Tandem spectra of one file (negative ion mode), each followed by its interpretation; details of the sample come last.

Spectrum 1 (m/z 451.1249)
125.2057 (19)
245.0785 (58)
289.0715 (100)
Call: [M-H]- of C21H24O11; a weak lead is Catechin 7-O-glucopyranoside, OCC1OC(Oc2cc(O)c3c(c2)OC(c2ccc(O)c(O)c2)C(O)C3)C(O)C(O)C1O or something close to it. Class: Flavonoids. This scan alone may not settle the call. tR 1.1 min. Collision energy 30.
Possible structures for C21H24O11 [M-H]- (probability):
  0.38 Catechin 7-O-glucopyranoside, OCC1OC(Oc2cc(O)c3c(c2)OC(c2ccc(O)c(O)c2)C(O)C3)C(O)C(O)C1O
  0.12 Catechin-5-O-glucoside, OCC1OC(Oc2cc(O)cc3c2CC(O)C(c2ccc(O)c(O)c2)O3)C(O)C(O)C1O
  0.04 Catechin 4'-O-glucopyranoside, OCC1OC(Oc2ccc(C3Oc4cc(O)cc(O)c4CC3O)cc2O)C(O)C(O)C1O
  0.03 Catechin 3'-glucoside, OCC1OC(Oc2cc(C3Oc4cc(O)cc(O)c4CC3O)ccc2O)C(O)C(O)C1O
  0.03 OCC1OC(CO)(OC2Cc3c(O)cc(O)cc3OC2c2ccc(O)c(O)c2)C(O)C1O
  0.40 not listed
Fragment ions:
  289.0715 C15H13O6-

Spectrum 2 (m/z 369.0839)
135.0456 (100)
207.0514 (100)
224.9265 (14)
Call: C16H17O10-; most likely C16H18O10 as [M-H]-. No structure assigned. tR 1.1 min. Collision energy 30.
Possible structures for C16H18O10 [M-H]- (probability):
  0.21 O=C(C=Cc1ccc(O)c(O)c1)OC1CC(O)(C(=O)O)C(O)C(O)C1O
  0.09 O=C(C=Cc1ccc(O)c(O)c1)OC1C(O)C(O)CC(O)(C(=O)O)C1O (in silico)
  0.70 not listed
Fragment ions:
  135.0456 C8H7O2-
  207.0514 C7H11O7-

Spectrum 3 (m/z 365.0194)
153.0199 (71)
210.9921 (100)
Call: The ion is C12H13O11S-. tR 1.1 min. Collision energy 30.
Fragment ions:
  153.0199 C7H5O4-
  210.9921 C5H7O7S-

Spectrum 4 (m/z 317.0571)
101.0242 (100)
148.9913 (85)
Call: C9H17O10S-; most likely C9H18O10S as [M-H]-. No structure assigned. This scan alone may not settle the call. tR 1.2 min. Collision energy 30.
Possible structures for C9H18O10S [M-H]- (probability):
  0.39 O=S(=O)(O)CC1OC(OCC(O)CO)C(O)C(O)C1O
  0.04 O=S(=O)(O)CC1OC(OC(CO)CO)C(O)C(O)C1O
  0.03 O=S(=O)(O)CC1OC(C(O)C(O)CO)C(O)C(O)C1O
  0.54 not listed
Fragment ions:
  101.0242 C4H5O3-
  148.9913 C4H5O4S-

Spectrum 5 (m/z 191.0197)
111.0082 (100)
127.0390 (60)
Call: C6H7O7-; most likely C6H8O7 as [M-H]-. No structure assigned. This scan alone may not settle the call. The spectrum may be mixed. tR 1.2 min. Collision energy 30.
Possible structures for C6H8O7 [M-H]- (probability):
  0.39 Citric acid, O=C(O)CC(O)(CC(=O)O)C(=O)O
  0.05 Glucaro-1,4-lactone, O=C1OC(C(O)C(=O)O)C(O)C1O
  0.04 4,5,6-trihydroxy-3-oxooxane-2-carboxylic acid, O=C(O)C1OC(O)C(O)C(O)C1=O
  0.52 not listed
Fragment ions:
  111.0082 C5H3O3-

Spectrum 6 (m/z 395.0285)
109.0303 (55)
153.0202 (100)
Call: The ion is C13H15O12S-. This scan alone may not settle the call. tR 1.2 min. Collision energy 30.

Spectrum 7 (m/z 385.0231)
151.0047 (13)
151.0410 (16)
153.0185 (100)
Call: Best ion formula, uncertain: C15H13O10S-. This scan alone may not settle the call. tR 1.2 min. Collision energy 30.
Fragment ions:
  153.0185 C7H5O4-

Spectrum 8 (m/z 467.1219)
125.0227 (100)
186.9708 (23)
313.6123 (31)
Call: The ion is C21H23O12-. This scan alone may not settle the call. Some main peaks are unassigned, so the spectrum may be mixed. tR 1.2 min. Collision energy 30.

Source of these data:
Sample origin: Ipomoea batatas
Acquired on: Shimadzu LCMS-9030
Study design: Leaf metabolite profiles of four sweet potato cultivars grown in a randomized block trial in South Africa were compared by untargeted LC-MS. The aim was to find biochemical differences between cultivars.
Extract: 80% methanol
Material: leaves
Strain: Bellevue
Method: reversed-phase C18, negative mode, Shimadzu LCMS-9030 qTOF
Study: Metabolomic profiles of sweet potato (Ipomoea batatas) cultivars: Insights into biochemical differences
